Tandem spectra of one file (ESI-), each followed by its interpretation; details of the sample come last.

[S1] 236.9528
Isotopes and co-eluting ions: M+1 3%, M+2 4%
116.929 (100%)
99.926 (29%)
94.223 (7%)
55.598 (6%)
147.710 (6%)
Likely inorganic or metal-containing ion. A better scan would help confirm this. Confidence 0.78. Retention time: 0.5 min. CE 77.

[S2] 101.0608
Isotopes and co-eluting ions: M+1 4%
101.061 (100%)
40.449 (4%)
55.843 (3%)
The ion is C5H9O2-. A better scan would help confirm this. Retention time: 0.5 min. CE 77.

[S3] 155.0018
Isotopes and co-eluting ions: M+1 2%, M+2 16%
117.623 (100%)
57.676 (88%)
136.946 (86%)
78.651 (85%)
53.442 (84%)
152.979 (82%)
Tentative composition C3H7O5S-. A better scan would help confirm this. Much of the strong signal is not assigned to this ion. Retention time: 0.5 min. CE 77.

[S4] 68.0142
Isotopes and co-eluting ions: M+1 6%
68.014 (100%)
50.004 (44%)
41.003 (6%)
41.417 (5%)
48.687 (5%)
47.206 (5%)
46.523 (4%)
Mass differences fit H2O to 50.004, HCN to 41.003. Ion C3H2NO-, likely [M-H]- of C3H3NO; structure open. A better scan would help confirm this. Confidence 0.85. Retention time: 0.5 min. CE 77.

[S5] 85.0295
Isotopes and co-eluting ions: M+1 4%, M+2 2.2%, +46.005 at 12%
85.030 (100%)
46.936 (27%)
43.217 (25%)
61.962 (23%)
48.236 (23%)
The ion is C4H5O2-. A better scan would help confirm this. Retention time: 0.5 min. CE 77.

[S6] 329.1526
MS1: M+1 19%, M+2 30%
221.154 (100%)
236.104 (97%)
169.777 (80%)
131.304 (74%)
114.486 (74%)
Tentative composition C17H26ClO4-. Much of the strong signal is not assigned to this ion. Retention time: 0.5 min. CE 77.

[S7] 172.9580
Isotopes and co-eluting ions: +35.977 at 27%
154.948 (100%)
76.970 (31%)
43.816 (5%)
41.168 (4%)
Mass differences fit H2O to 154.948. Tentative composition C2H5O5S2-. A better scan would help confirm this. Confidence 0.70. Retention time: 0.5 min. CE 77.

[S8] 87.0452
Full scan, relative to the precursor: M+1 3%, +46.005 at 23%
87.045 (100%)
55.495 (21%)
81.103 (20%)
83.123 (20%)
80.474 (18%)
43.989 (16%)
Tentative composition C4H7O2-. A better scan would help confirm this. Retention time: 0.5 min. CE 77.

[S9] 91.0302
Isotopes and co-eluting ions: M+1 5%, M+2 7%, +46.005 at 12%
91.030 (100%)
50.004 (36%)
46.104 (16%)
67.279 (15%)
Ion C5H3N2-, likely [M-H]- of C5H4N2; structure open. A better scan would help confirm this. Confidence 0.70. Retention time: 0.4 min. CE 77.
Ranked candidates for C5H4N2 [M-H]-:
Pyrrole-2-carbonitrile, N#Cc1ccc[nH]1 0.33
1H-pyrrole-3-carbonitrile, N#Cc1cc[nH]c1 0.04
none of these 0.63

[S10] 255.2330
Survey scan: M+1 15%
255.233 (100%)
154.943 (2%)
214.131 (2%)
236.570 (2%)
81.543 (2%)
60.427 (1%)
The ion is C16H31O2-. A better scan would help confirm this. Retention time: 0.5 min. CE 77.

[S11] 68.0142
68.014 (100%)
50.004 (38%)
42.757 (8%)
Mass differences fit H2O to 50.004. Ion C3H2NO-, likely [M-H]- of C3H3NO; structure open. A better scan would help confirm this. Confidence 0.83. Retention time: 0.4 min. CE 77.

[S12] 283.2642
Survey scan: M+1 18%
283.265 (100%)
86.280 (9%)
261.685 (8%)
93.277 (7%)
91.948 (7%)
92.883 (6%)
The ion is C18H35O2-. A better scan would help confirm this. Retention time: 0.5 min. CE 77.

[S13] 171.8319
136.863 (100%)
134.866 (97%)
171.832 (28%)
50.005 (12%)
Likely inorganic or metal-containing ion. A better scan would help confirm this. Confidence 0.78. Retention time: 0.5 min. CE 77.

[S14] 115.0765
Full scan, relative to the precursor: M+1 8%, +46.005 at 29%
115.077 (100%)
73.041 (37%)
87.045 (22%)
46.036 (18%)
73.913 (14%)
Mass differences fit C2H4 to 87.045. Ion C6H11O2-, likely [M-H]- of C6H12O2; structure open. Retention time: 0.5 min. CE 77.

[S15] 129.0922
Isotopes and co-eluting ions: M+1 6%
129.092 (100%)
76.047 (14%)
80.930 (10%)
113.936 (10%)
The ion is C7H13O2-. Retention time: 0.5 min. CE 77.

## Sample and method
Mass spectrometer: Thermo Orbitrap Exploris 240
Run type: pooled QC
Sample: material: Bacterial cells
Dataset: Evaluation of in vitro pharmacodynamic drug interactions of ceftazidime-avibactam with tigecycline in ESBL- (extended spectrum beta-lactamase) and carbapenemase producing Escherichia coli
